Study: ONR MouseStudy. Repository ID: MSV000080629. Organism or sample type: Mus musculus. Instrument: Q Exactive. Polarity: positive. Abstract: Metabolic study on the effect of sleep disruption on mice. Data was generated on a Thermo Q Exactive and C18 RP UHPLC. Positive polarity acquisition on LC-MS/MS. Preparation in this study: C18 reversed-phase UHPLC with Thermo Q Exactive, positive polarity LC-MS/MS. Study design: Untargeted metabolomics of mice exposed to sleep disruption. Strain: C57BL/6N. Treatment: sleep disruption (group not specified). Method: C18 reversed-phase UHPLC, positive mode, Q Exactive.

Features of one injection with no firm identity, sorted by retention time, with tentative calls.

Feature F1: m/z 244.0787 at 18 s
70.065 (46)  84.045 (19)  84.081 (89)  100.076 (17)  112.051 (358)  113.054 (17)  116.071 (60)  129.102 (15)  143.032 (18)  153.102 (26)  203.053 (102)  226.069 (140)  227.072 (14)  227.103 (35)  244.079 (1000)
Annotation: [M+Na]+ of C8H15NO6; a weak lead is N-acetylglucosamine, CC(=O)NC1C(O)OC(CO)C(O)C1O or something close to it. Class: Organooxygen compounds.
Annotated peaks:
  70.065 = C4H8N+ loss of C4H7NaO6
  84.045 = C4H6NO+ loss of C4H9NaO5
  84.081 = C5H10N+ loss of C3H5NaO6
  100.076 = C5H10NO+ loss of C3H5NaO5
  116.071 = C5H10NO2+ loss of C3H5NaO4
  143.032 = C4H8NaO4+ loss of C4H7NO2
  203.053 = C6H12NaO6+ loss of C2H3N
  226.069 = C8H13NNaO5+ loss of H2O
  244.079 = C8H15NNaO6+ (precursor)
Candidates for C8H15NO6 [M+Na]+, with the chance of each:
  N-acetylglucosamine, CC(=O)NC1C(O)OC(CO)C(O)C1O, p=0.35
  N-Acetyl-D-Mannosamine, CC(=O)NC(C=O)C(O)C(O)C(O)CO, p=0.12
  something else, p=0.53

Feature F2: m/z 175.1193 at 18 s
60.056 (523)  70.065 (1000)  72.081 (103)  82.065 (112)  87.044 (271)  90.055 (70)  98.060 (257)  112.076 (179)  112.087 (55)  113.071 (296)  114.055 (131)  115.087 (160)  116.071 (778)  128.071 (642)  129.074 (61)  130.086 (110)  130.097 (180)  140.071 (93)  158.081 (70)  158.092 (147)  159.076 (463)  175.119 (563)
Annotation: [M+H]+ of C6H14N4O2, probably Arginine, NC(N)=NCCCC(N)C(=O)O. Class: Carboxylic acids and derivatives.
Annotated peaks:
  70.065 = C4H8N+ loss of C2H7N3O2
  72.081 = C4H10N+ loss of C2H5N3O2
  82.065 = C5H8N+ loss of CH7N3O2
  87.044 = C4H7O2+ loss of C2H8N4
  90.055 = C3H8NO2+ loss of C3H7N3
  98.060 = C5H8NO+ loss of CH7N3O
  112.087 = C5H10N3+ loss of CH5NO2
  113.071 = C5H9N2O+ loss of CH6N2O
  114.055 = C5H8NO2+ loss of CH7N3
  115.087 = C5H11N2O+ loss of CH4N2O
  116.071 = C5H10NO2+ loss of CH5N3
  130.097 = C5H12N3O+ loss of CH3NO
  158.092 = C6H12N3O2+ loss of NH3
  175.119 = C6H15N4O2+ (precursor)
Candidates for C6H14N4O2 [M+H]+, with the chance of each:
  Arginine, NC(N)=NCCCC(N)C(=O)O, p=0.88
  something else, p=0.12

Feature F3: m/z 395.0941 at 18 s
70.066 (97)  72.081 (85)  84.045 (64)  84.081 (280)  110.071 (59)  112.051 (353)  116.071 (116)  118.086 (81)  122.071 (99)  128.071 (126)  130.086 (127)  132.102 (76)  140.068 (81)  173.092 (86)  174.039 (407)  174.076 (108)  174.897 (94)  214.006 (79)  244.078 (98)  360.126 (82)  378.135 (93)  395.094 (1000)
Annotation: Fragments with one fitting formula: 173.092 C7H13N2O3+, 132.102 C6H14NO2+, 122.071 C6H8N3+, 118.086 C5H12NO2+, 116.071 C5H10NO2+, 110.071 C5H8N3+, 84.081 C5H10N+, 84.045 C4H6NO+, 72.081 C4H10N+, 70.066 C4H8N+.

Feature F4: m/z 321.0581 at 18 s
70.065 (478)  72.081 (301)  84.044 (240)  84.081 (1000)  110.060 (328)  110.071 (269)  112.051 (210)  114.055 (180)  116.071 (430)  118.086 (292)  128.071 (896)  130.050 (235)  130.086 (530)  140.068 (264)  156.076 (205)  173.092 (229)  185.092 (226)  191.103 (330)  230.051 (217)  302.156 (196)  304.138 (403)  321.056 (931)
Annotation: Fragments with one fitting formula: 156.076 C6H10N3O2+, 130.050 C5H8NO3+, 118.086 C5H12NO2+, 116.071 C5H10NO2+, 114.055 C5H8NO2+, 84.081 C5H10N+, 84.044 C4H6NO+, 72.081 C4H10N+, 70.065 C4H8N+.

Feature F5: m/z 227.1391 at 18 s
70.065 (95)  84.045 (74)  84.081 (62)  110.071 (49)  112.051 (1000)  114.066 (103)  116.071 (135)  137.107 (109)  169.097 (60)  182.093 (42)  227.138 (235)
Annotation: Ion formula C11H19N2O3+; adduct and structure open. This scan alone may not settle the call.

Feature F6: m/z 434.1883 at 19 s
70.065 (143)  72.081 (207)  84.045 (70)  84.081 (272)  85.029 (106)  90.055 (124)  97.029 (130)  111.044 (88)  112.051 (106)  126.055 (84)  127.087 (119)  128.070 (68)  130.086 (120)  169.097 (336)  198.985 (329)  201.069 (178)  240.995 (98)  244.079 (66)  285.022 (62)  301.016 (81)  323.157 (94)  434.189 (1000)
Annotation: Ion C17H32N5O4S2+, likely [M+H]+ of C17H31N5O4S2; structure open. This scan alone may not settle the call.
Annotated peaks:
  70.065 = C4H8N+
  72.081 = C4H10N+
  84.045 = C4H6NO+
  84.081 = C5H10N+
  85.029 = C4H5O2+
  90.055 = C3H8NO2+
  97.029 = C5H5O2+
  111.044 = C6H7O2+
  112.051 = C4H6N3O+
  126.055 = C6H8NO2+
  127.087 = C6H11N2O+
  128.070 = C6H10NO2+
  130.086 = C6H12NO2+
  169.097 = C8H13N2O2+
  323.157 = C12H27N4O2S2+ loss of C5H5NO2
  434.189 = C17H32N5O4S2+ (precursor)

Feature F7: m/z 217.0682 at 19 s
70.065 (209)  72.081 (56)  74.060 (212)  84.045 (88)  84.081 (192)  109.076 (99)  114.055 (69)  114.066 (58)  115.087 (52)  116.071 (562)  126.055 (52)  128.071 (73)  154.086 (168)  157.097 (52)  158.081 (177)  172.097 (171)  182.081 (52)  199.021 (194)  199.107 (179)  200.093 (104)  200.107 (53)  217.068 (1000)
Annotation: Fragments with one fitting formula: 114.055 C5H8NO2+, 109.076 C6H9N2+, 84.045 C4H6NO+, 74.060 C3H8NO+, 70.065 C4H8N+.

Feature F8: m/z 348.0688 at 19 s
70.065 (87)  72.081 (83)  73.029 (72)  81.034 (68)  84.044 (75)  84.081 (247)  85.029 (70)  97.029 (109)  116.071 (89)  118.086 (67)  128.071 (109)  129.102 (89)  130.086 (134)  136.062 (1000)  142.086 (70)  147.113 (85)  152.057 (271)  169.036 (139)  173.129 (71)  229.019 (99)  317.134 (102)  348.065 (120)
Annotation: Ion formula C11H19KNO9+; adduct and structure open. Another ion of the same compound would help confirm this.

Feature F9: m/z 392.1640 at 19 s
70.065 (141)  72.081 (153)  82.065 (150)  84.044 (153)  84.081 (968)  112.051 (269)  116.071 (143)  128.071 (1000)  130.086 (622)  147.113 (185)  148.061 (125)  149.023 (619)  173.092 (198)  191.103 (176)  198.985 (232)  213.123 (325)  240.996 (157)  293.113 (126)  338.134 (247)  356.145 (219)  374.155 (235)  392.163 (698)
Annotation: Formula candidates: C19H26N3O4S+ (score 0.55, explains 93%); C15H26N3O9+ (score 0.13, explains 96%). If right, neutral C19H25N3O4S, [M+H]+. Assuming C19H26N3O4S+: main product ions: 374.155 C19H24N3O3S+, 356.145 C19H22N3O2S+, 338.134 C19H20N3OS+, 213.123 C10H17N2O3+, 191.103 C7H15N2O4+, 173.092 C7H13N2O3+, 149.023 C8H5O3+, 148.061 C5H10NO4+, 147.113 C6H15N2O2+, 130.086 C6H12NO2+, 128.071 C6H10NO2+, 116.071 C5H10NO2+, 112.051 C4H6N3O+, 84.081 C5H10N+, 84.044 C4H6NO+, 82.065 C5H8N+, 72.081 C4H10N+, 70.065 C4H8N+. Mass differences fit H2O to 374.155, 2 H2O to 356.145, 3 H2O to 338.134.

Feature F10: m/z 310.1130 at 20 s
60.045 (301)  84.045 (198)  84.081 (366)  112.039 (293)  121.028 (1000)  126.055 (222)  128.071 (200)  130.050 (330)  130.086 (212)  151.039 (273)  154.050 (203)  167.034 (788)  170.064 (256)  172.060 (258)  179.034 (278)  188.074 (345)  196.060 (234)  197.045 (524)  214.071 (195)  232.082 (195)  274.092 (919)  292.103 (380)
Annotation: Tentatively N-acetylneuraminate, CC(=O)NC1C(O)CC(O)(C(=O)O)OC1C(O)C(O)CO (C11H19NO9, [M+H]+). Class: Organooxygen compounds.
Annotated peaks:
  60.045 = C2H6NO+
  84.045 = C4H6NO+
  84.081 = C5H10N+
  112.039 = C5H6NO2+ loss of C6H14O7
  121.028 = C7H5O2+ loss of C4H15NO7
  126.055 = C6H8NO2+ loss of C5H12O7
  128.071 = C6H10NO2+ loss of C5H10O7
  130.050 = C5H8NO3+ loss of C6H12O6
  130.086 = C6H12NO2+ loss of C5H8O7
  151.039 = C8H7O3+ loss of C3H13NO6
  154.050 = C7H8NO3+ loss of C4H12O6
  167.034 = C8H7O4+ loss of C3H13NO5
  172.060 = C7H10NO4+ loss of C4H10O5
  179.034 = C9H7O4+ loss of C2H13NO5
  196.060 = C9H10NO4+ loss of C2H10O5
  197.045 = C9H9O5+ loss of C2H11NO4
  214.071 = C9H12NO5+ loss of C2H8O4
  232.082 = C9H14NO6+ loss of C2H6O3
  274.092 = C11H16NO7+ loss of 2 H2O
  292.103 = C11H18NO8+ loss of H2O
Candidates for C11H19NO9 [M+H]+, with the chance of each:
  N-acetylneuraminate, CC(=O)NC1C(O)CC(O)(C(=O)O)OC1C(O)C(O)CO, p=0.66
  Aceneuramic acid, CC(=O)NC(C(O)CC(=O)C(=O)O)C(O)C(O)C(O)CO, p=0.06
  something else, p=0.28

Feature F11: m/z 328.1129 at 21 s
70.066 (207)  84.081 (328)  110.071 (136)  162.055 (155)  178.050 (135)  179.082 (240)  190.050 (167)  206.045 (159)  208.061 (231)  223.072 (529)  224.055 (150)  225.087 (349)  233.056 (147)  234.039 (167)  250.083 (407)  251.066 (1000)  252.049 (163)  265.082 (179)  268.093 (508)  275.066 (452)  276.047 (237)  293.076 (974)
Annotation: Likely metal adduct ion.

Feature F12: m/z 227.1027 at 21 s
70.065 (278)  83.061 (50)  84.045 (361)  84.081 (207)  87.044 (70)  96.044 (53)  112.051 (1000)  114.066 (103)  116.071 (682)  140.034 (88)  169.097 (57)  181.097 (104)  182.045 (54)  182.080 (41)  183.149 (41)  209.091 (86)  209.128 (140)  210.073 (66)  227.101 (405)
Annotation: Ion C10H15N2O4+, likely [M+H]+ of C10H14N2O4; structure open. Class: Carboxylic acids and derivatives.
Annotated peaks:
  70.065 = C4H8N+ loss of C6H7NO4
  83.061 = C4H7N2+ loss of C6H8O4
  84.045 = C4H6NO+ loss of C6H9NO3
  84.081 = C5H10N+ loss of C5H5NO4
  87.044 = C4H7O2+ loss of C6H8N2O2
  96.044 = C5H6NO+ loss of C5H9NO3
  116.071 = C5H10NO2+ loss of C5H5NO2
  140.034 = C6H6NO3+ loss of C4H9NO
  169.097 = C8H13N2O2+ loss of C2H2O2
  181.097 = C9H13N2O2+ loss of CH2O2
  182.045 = C8H8NO4+ loss of C2H7N
  209.091 = C10H13N2O3+ loss of H2O
  227.101 = C10H15N2O4+ (precursor)
Candidates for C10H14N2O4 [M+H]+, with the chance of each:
  PyroGlu-Pro, O=C1CCC(C(=O)N2CCCC2C(=O)O)N1, p=0.28
  something else, p=0.72

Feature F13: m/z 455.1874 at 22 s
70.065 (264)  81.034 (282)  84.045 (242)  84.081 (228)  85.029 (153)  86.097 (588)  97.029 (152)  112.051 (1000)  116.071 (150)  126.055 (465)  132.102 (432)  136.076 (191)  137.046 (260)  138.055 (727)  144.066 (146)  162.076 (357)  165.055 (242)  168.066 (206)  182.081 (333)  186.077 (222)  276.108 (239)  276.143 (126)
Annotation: Best ion formula, uncertain: C17H31N2O12+.
Annotated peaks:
  70.065 = C4H8N+
  81.034 = C5H5O+
  84.045 = C4H6NO+
  84.081 = C5H10N+
  85.029 = C4H5O2+
  86.097 = C5H12N+
  97.029 = C5H5O2+
  116.071 = C5H10NO2+
  126.055 = C6H8NO2+
  132.102 = C6H14NO2+
  136.076 = C8H10NO+
  138.055 = C7H8NO2+
  144.066 = C6H10NO3+
  162.076 = C6H12NO4+
  165.055 = C9H9O3+
  168.066 = C8H10NO3+
  182.081 = C9H12NO3+
  186.077 = C8H12NO4+
  276.108 = C11H18NO7+ loss of C6H13NO5
  276.143 = C12H22NO6+ loss of C5H9NO6

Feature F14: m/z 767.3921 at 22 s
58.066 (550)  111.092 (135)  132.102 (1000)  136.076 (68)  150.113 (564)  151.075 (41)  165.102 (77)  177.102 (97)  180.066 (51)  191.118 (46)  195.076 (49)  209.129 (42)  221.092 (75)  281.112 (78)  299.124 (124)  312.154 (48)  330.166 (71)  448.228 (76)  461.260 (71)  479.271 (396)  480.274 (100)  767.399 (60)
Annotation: Fragments with one fitting formula: 150.113 C6H16NO3+, 111.092 C6H11N2+, 58.066 C3H8N+.

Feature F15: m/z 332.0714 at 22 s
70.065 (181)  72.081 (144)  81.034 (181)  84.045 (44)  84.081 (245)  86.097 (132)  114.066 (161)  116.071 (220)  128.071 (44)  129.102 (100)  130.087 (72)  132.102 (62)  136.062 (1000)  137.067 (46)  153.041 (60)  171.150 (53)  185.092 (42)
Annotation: Fragments with one fitting formula: 130.087 C6H12NO2+, 116.071 C5H10NO2+, 86.097 C5H12N+, 84.081 C5H10N+, 72.081 C4H10N+, 70.065 C4H8N+.

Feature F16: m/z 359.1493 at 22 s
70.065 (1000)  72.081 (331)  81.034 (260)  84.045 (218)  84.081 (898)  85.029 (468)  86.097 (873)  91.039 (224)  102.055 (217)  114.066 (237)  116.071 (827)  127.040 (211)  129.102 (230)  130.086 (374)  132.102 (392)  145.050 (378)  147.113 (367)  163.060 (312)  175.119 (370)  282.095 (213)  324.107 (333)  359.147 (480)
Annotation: Fragments with one fitting formula: 127.040 C6H7O3+, 116.071 C5H10NO2+, 102.055 C4H8NO2+, 91.039 C3H7O3+, 86.097 C5H12N+, 85.029 C4H5O2+, 84.081 C5H10N+, 84.045 C4H6NO+, 72.081 C4H10N+, 70.065 C4H8N+.

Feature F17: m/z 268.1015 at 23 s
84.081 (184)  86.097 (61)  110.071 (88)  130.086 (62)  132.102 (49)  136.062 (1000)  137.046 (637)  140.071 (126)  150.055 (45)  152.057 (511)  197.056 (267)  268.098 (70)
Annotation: [M+H]+ of C10H13N5O4, probably Adenosine, Nc1ncnc2c1ncn2C1OC(CO)C(O)C1O. Class: Purine nucleosides.
Annotated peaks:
  84.081 = C5H10N+ loss of C5H4N4O4
  110.071 = C5H8N3+ loss of C5H6N2O4
  130.086 = C6H12NO2+ loss of C4H2N4O2
  136.062 = C5H6N5+ protonated adenine
  137.046 = C5H5N4O+ loss of C5H9NO3
  140.071 = C7H10NO2+ loss of C3H4N4O2
  150.055 = C8H8NO2+ loss of C2H6N4O2
  152.057 = C5H6N5O+ loss of C5H8O3
  197.056 = C8H9N2O4+ loss of C2H5N3
Candidates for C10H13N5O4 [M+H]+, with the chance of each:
  Adenosine, Nc1ncnc2c1ncn2C1OC(CO)C(O)C1O, p=0.72
  something else, p=0.28

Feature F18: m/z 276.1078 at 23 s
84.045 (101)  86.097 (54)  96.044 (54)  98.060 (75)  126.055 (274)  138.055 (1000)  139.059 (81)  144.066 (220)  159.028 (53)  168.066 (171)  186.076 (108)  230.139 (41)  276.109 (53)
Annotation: [M+H-H2O]+ of C11H19NO8, probably N-Acetylmuramic Acid, CC(=O)NC1C(O)OC(CO)C(O)C1OC(C)C(=O)O. Class: Organooxygen compounds.
Annotated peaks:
  84.045 = C4H6NO+ loss of C7H12O6
  86.097 = C5H12N+ loss of C6H6O7
  96.044 = C5H6NO+ loss of C6H12O6
  98.060 = C5H8NO+ loss of C6H10O6
  126.055 = C6H8NO2+ loss of C5H10O5
  138.055 = C7H8NO2+ loss of C4H10O5
  144.066 = C6H10NO3+ loss of C5H8O4
  159.028 = C6H7O5+ loss of C5H11NO2
  168.066 = C8H10NO3+ loss of C3H8O4
  186.076 = C8H12NO4+ loss of C3H6O3
  276.109 = C11H18NO7+ (precursor)
Candidates, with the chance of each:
  N-Acetylmuramic Acid, CC(=O)NC1C(O)OC(CO)C(O)C1OC(C)C(=O)O as [M+H-H2O]+, p=0.75
  CC(O)=NC1C2OCC(O2)C(O)C1OC(C)C(=O)O as [M+H]+, p=0.13
  something else, p=0.12

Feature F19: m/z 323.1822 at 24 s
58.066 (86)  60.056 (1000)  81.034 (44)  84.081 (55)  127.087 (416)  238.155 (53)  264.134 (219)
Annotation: Best ion formula, uncertain: C14H23N6O3+.
Annotated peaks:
  58.066 = C3H8N+
  81.034 = C5H5O+
  84.081 = C5H10N+
  127.087 = C6H11N2O+ loss of C8H12N4O2
  238.155 = C12H20N3O2+ loss of C2H3N3O
  264.134 = C13H18N3O3+ loss of CH5N3

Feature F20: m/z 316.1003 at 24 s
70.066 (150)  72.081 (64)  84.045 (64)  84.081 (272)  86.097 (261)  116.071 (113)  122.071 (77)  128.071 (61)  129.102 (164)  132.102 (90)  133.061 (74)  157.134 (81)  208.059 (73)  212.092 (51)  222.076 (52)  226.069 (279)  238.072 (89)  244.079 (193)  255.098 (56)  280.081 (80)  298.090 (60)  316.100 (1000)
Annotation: Ion C11H19NNaO8+, likely [M+Na]+ of C11H19NO8; structure open.
Annotated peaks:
  70.066 = C4H8N+
  72.081 = C4H10N+
  84.045 = C4H6NO+
  84.081 = C5H10N+
  86.097 = C5H12N+
  116.071 = C5H10NO2+
  128.071 = C6H10NO2+ loss of C5H9NaO6
  132.102 = C6H14NO2+ loss of C5H5NaO6
  208.059 = C8H11NNaO4+ loss of C3H8O4
  212.092 = C10H14NO4+ loss of CH5NaO4
  222.076 = C11H12NO4+ loss of H7NaO4
  226.069 = C8H13NNaO5+ loss of C3H6O3
  238.072 = C11H12NO5+ loss of H7NaO3
  244.079 = C8H15NNaO6+ loss of C3H4O2
  298.090 = C11H17NNaO7+ loss of H2O
  316.100 = C11H19NNaO8+ (precursor)
Candidates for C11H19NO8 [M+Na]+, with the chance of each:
  N-Acetylmuramic Acid, CC(=O)NC1C(O)OC(CO)C(O)C1OC(C)C(=O)O, p=0.18
  CC(=O)N(C(=O)C(C)O)C1C(O)OC(CO)C(O)C1O (in silico), p=0.03
  something else, p=0.79

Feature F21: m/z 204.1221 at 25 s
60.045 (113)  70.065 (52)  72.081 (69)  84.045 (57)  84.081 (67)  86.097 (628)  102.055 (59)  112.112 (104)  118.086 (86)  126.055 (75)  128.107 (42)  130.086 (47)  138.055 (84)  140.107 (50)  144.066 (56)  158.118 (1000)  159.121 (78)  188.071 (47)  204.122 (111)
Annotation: Ion formula C9H18NO4+; adduct and structure open. Class: Carboxylic acids and derivatives. This scan alone may not settle the call.
Annotated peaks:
  60.045 = C2H6NO+ loss of C7H12O3
  70.065 = C4H8N+ loss of C5H10O4
  72.081 = C4H10N+ loss of C5H8O4
  84.045 = C4H6NO+ loss of C5H12O3
  84.081 = C5H10N+ loss of C4H8O4
  86.097 = C5H12N+ loss of C4H6O4
  102.055 = C4H8NO2+ loss of C5H10O2
  112.112 = C7H14N+ loss of C2H4O4
  118.086 = C5H12NO2+ loss of C4H6O2
  126.055 = C6H8NO2+ loss of C3H10O2
  128.107 = C7H14NO+ loss of C2H4O3
  130.086 = C6H12NO2+ loss of C3H6O2
  138.055 = C7H8NO2+ loss of C2H10O2
  140.107 = C8H14NO+ loss of CH2O2 + H2O
  144.066 = C6H10NO3+ loss of C3H8O
  158.118 = C8H16NO2+ loss of CH2O2
  204.122 = C9H18NO4+ (precursor)

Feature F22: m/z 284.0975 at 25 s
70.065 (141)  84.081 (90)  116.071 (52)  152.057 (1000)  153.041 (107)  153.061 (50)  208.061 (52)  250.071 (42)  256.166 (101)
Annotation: Tentatively Guanosine, Nc1nc2c(ncn2C2OC(CO)C(O)C2O)c(=O)[nH]1 (C10H13N5O5, [M+H]+). This scan alone may not settle the call.
Annotated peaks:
  70.065 = C4H8N+
  84.081 = C5H10N+
  116.071 = C5H10NO2+ loss of C5H4N4O3
  152.057 = C5H6N5O+ loss of C5H8O4
  153.041 = C5H5N4O2+ loss of C5H9NO3
Candidates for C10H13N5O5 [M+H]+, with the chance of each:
  Guanosine, Nc1nc2c(ncn2C2OC(CO)C(O)C2O)c(=O)[nH]1, p=0.53
  something else, p=0.47
